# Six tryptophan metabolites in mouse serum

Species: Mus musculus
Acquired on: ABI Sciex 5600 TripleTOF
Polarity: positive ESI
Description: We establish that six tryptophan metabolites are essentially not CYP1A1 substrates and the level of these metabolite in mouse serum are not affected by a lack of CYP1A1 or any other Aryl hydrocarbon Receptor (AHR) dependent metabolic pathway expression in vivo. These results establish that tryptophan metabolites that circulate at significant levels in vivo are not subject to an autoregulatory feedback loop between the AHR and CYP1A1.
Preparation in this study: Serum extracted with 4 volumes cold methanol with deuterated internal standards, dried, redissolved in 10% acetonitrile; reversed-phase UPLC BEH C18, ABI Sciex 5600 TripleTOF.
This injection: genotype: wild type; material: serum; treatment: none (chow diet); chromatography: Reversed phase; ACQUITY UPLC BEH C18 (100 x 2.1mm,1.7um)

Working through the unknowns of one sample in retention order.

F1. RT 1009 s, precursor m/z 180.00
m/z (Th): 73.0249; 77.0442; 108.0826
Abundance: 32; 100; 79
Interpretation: Reads as inorganic or metal-containing ion. A better scan would help confirm this. (p = 0.78)

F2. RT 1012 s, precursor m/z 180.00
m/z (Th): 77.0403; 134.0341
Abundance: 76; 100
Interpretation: Reads as inorganic or metal-containing ion. A better scan would help confirm this. (p = 0.78)

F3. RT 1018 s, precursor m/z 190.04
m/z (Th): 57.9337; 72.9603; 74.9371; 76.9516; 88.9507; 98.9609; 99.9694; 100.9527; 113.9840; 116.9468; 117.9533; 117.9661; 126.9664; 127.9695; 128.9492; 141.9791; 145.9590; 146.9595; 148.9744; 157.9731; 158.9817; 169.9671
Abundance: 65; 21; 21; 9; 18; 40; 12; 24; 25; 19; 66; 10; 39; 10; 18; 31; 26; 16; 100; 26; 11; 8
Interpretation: Reads as inorganic or metal-containing ion. A better scan would help confirm this. (p = 0.78)

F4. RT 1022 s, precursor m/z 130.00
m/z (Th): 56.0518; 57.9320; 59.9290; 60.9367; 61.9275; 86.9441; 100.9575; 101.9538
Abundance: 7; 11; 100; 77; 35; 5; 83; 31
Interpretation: Reads as inorganic or metal-containing ion. (p = 0.80)

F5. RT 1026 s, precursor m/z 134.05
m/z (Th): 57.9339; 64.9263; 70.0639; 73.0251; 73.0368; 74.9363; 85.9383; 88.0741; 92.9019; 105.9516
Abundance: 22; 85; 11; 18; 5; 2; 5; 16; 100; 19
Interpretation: Reads as inorganic or metal-containing ion. (p = 0.80)

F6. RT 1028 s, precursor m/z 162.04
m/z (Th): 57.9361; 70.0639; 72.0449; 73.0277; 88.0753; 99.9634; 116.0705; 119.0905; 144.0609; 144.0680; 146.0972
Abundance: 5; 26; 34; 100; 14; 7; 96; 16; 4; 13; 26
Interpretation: Small ions: 72.0449 C3H6NO+. No formula scored well. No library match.

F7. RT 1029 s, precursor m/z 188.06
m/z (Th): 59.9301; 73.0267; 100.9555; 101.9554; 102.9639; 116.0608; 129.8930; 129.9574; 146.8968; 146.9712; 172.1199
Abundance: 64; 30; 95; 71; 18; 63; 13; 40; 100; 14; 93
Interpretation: Reads as inorganic or metal-containing ion. A better scan would help confirm this. (p = 0.78)

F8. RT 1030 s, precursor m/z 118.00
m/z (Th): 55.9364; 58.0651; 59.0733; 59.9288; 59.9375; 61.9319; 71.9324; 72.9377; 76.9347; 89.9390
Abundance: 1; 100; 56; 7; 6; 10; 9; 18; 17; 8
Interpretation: Reads as inorganic or metal-containing ion. A better scan would help confirm this. (p = 0.78)

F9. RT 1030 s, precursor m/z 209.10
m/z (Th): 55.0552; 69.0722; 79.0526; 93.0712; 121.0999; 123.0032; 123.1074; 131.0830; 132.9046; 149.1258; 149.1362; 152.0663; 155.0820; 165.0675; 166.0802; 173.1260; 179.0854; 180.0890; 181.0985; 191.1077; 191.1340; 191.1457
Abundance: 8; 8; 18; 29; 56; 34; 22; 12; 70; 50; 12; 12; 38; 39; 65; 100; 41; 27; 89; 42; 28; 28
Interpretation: Reads as inorganic or metal-containing ion. A better scan would help confirm this. (p = 0.78)

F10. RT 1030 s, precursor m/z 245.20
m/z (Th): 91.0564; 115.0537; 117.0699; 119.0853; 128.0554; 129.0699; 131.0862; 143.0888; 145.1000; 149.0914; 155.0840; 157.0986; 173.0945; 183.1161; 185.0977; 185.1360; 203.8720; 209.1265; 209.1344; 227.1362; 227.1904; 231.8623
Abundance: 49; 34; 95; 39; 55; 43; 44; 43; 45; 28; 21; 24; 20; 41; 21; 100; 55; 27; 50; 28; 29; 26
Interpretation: Reads as inorganic or metal-containing ion. A better scan would help confirm this. (p = 0.78)

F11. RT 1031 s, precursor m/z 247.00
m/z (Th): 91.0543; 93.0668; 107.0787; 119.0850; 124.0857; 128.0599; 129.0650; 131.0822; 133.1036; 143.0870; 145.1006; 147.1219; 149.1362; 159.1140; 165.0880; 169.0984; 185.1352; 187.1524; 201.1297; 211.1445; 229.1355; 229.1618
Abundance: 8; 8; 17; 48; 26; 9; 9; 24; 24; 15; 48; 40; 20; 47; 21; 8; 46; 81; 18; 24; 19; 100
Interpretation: Reads as inorganic or metal-containing ion. A better scan would help confirm this. (p = 0.78)

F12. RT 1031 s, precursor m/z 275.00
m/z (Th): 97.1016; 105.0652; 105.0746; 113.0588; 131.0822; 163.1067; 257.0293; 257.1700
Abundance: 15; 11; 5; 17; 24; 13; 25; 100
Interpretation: Reads as inorganic or metal-containing ion. A better scan would help confirm this. (p = 0.78)

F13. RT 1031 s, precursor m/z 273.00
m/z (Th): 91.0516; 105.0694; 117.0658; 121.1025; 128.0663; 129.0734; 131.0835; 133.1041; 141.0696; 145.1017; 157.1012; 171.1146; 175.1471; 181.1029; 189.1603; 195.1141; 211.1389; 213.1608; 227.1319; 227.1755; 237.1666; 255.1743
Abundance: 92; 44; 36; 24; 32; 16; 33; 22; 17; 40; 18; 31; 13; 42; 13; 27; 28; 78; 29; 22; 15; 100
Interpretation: Reads as inorganic or metal-containing ion. A better scan would help confirm this. (p = 0.78)

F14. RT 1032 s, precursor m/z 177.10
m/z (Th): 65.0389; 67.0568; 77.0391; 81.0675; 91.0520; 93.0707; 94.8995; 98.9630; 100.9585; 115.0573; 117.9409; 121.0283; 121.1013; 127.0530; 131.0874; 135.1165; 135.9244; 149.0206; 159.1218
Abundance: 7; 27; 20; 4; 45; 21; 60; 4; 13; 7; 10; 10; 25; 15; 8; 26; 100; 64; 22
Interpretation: Small ions: 65.0389 C5H5+. No formula scored well. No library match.

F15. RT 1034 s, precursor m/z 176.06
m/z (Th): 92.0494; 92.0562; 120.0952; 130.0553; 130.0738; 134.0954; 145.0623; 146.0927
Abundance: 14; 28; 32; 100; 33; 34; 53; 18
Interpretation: Reads as inorganic or metal-containing ion. A better scan would help confirm this. (p = 0.78)

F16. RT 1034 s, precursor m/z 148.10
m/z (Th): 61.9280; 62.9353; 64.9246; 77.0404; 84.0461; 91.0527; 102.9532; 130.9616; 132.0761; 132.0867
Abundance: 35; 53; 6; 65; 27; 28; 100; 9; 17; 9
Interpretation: Reads as inorganic or metal-containing ion. A better scan would help confirm this. (p = 0.78)

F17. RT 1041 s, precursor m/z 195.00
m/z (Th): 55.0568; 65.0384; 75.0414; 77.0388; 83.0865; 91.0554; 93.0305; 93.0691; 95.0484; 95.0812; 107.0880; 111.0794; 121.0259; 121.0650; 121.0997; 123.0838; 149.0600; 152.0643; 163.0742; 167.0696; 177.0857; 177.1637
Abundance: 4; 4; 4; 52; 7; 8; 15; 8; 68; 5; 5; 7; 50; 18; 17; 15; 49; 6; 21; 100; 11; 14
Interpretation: No formula scored well. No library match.

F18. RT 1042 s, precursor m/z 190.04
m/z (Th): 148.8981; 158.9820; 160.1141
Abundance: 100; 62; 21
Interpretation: Reads as inorganic or metal-containing ion. A better scan would help confirm this. (p = 0.78)

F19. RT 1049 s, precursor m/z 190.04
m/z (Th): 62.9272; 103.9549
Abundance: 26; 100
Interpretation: Reads as inorganic or metal-containing ion. A better scan would help confirm this. (p = 0.78)

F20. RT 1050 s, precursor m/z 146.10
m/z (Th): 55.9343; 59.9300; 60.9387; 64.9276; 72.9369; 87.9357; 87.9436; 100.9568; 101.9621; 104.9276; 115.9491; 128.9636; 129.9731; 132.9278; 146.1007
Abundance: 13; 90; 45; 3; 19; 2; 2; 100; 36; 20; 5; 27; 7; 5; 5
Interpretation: Reads as inorganic or metal-containing ion. (p = 0.80)

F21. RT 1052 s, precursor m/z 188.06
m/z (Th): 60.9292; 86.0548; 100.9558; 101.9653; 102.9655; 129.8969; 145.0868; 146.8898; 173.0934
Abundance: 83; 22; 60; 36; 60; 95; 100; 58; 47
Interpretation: Reads as inorganic or metal-containing ion. A better scan would help confirm this. (p = 0.78)

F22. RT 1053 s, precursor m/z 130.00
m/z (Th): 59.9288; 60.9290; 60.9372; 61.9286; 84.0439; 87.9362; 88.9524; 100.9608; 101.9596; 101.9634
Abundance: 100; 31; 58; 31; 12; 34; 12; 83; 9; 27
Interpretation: Reads as inorganic or metal-containing ion. (p = 0.80)
